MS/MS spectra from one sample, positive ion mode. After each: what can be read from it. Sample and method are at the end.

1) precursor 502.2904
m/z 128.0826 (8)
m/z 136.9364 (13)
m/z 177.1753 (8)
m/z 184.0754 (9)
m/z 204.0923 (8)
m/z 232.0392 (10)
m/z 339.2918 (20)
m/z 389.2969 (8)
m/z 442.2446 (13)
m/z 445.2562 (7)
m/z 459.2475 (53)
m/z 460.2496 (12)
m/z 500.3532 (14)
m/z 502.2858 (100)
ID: Best ion formula, uncertain: C23H46NNaO7P+. This scan alone may not settle the call. Observed at 6.1 min.

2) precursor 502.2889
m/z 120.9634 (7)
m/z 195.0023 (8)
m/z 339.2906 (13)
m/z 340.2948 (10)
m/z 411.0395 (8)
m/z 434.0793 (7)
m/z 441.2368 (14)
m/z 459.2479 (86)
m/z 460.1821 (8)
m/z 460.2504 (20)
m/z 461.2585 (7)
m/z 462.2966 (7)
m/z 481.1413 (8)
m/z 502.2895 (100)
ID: Tentatively the lipid LPE 18:1 (C23H46NO7P, [M+Na]+). Confidence 0.58. Observed at 6.1 min.
Peaks: 195.0023: C3H9NaO6P+; 339.2906: C21H39O3+ (C2H7NNaO4P lost); 441.2368: C21H39NaO6P+ (C2H7NO lost); 459.2479: C21H41NaO7P+ (C2H5N lost); 502.2895: C23H46NNaO7P+ (precursor)

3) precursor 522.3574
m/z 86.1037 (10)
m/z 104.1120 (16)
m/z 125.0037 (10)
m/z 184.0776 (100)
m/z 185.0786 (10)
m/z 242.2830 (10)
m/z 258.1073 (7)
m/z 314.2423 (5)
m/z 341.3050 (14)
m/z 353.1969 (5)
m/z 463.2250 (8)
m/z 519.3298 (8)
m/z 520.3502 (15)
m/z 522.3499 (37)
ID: Composition C26H53NO7P+; not identified further. Much of the strong signal is not assigned to this ion. Observed at 6.1 min.

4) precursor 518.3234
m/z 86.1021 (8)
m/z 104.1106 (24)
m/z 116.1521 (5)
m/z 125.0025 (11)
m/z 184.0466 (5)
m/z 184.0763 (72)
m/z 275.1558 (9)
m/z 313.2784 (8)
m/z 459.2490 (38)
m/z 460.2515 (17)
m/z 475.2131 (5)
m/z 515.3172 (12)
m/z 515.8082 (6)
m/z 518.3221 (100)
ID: Composition C24H50NNaO7P+; not identified further. Likely class: Glycerophospholipids. This scan alone may not settle the call. Confidence 0.96. Observed at 6.1 min.
Peaks: 184.0763: C12H10NO+; 459.2490: C21H41NaO7P+ (C3H9N lost); 518.3221: C24H50NNaO7P+ (precursor)

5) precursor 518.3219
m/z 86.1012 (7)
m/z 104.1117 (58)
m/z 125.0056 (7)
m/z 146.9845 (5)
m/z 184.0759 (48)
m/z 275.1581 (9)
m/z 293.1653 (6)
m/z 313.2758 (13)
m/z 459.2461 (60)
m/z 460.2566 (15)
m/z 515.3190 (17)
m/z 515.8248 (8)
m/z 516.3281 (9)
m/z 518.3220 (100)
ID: Likely the lipid LPC 16:0 (C24H50NO7P, [M+Na]+). Confidence 0.86. Observed at 6.1 min.
Peaks: 146.9845: C4H4O4P+; 184.0759: C12H10NO+; 313.2758: C19H37O3+; 459.2461: C21H41NaO7P+ (C3H9N lost); 518.3220: C24H50NNaO7P+ (precursor)

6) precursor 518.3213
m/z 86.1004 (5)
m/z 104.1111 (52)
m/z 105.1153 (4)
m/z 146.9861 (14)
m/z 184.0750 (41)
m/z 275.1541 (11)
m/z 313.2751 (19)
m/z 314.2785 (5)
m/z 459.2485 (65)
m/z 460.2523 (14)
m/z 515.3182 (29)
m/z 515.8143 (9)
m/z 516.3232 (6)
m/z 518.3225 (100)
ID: Likely the lipid LPC 16:0 (C24H50NO7P, [M+Na]+). Confidence 0.87. Observed at 6.1 min.
Peaks: 313.2751: C19H37O3+; 459.2485: C21H41NaO7P+ (C3H9N lost); 518.3225: C24H50NNaO7P+ (precursor)

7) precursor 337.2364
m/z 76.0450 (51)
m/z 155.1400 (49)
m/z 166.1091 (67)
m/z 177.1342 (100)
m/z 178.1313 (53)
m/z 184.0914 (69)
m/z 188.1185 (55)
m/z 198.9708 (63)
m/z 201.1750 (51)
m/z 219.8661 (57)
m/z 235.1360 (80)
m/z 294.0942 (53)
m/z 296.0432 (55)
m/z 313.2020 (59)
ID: Best ion formula, uncertain: C20H33O4+. This scan alone may not settle the call. Observed at 6.2 min.

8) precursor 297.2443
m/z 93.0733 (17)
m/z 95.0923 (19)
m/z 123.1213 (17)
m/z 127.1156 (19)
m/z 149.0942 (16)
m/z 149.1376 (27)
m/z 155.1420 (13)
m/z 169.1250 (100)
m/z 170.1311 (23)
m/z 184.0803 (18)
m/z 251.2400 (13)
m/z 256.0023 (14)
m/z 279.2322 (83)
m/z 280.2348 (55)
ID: Best ion formula, uncertain: C18H33O3+. Much of the strong signal is not assigned to this ion. Observed at 6.2 min.

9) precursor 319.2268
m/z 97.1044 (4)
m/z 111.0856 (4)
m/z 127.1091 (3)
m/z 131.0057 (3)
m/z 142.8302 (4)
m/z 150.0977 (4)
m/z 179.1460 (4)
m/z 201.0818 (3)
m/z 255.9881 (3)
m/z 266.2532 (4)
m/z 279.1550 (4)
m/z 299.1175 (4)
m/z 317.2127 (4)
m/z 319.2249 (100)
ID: Best ion formula, uncertain: C20H31O3+. This scan alone may not settle the call. Observed at 6.2 min.

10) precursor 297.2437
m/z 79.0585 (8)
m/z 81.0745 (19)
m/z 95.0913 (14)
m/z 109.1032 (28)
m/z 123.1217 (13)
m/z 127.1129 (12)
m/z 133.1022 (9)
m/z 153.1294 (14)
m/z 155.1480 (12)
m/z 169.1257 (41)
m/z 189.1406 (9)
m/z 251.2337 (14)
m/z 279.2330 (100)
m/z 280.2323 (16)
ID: Composition C18H33O3+; not identified further. Much of the strong signal is not assigned to this ion. Observed at 6.2 min.

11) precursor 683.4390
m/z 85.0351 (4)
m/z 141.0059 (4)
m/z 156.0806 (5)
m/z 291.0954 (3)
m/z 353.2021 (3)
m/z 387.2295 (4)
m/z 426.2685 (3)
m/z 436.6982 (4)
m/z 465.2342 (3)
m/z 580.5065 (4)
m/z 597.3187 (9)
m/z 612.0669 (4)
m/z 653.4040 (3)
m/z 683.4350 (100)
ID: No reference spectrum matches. No formula scored well. Observed at 6.2 min.

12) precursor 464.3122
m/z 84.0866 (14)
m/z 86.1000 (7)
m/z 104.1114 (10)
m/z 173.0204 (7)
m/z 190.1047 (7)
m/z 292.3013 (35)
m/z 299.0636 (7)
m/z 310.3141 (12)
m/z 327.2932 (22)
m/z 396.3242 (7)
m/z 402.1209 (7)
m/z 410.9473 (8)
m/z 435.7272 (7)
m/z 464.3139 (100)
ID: Composition C23H47NO6P+; not identified further. This scan alone may not settle the call. Observed at 6.3 min.

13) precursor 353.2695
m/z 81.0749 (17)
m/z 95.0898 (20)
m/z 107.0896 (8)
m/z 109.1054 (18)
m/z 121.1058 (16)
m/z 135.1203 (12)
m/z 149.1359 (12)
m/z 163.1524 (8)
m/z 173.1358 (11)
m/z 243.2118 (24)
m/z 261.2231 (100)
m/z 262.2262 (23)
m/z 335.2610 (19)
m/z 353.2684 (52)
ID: Best ion formula, uncertain: C21H37O4+. This scan alone may not settle the call. Confidence 0.90. Observed at 6.3 min.
Peaks: 243.2118: C18H27+ (C3H10O4 lost); 261.2231: C18H29O+ (C3H8O3 lost); 335.2610: C21H35O3+ (H2O lost); 353.2684: C21H37O4+ (precursor)

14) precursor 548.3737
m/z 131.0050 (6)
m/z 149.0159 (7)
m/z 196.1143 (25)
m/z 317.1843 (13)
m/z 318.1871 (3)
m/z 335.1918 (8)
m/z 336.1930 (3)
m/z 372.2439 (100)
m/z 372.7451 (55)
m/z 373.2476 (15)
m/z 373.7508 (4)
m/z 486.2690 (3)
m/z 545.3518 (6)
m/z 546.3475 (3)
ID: Best ion formula, uncertain: C28H55NO7P+. This scan alone may not settle the call. Observed at 6.3 min.

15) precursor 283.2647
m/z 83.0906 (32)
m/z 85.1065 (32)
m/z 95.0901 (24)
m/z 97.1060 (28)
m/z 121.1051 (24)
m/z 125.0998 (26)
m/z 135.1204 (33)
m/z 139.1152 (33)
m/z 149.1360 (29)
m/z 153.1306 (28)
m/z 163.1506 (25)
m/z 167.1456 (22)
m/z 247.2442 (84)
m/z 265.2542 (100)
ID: C18H35O2+; most likely C18H34O2 as [M+H]+. No structure assigned. Much of the strong signal is not assigned to this ion. Observed at 6.3 min.

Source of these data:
Source: Homo sapiens
Instrument: impact
Study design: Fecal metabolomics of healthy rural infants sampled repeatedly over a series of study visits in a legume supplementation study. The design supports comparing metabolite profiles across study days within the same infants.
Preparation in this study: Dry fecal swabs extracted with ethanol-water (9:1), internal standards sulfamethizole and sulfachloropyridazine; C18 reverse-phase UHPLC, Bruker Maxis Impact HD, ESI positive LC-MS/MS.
Clinical group: healthy
Material: feces
Method: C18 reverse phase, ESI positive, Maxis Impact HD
Time: day 18
Extract: ethanol-water (9:1)
Project: Malawi Legume Study
MassIVE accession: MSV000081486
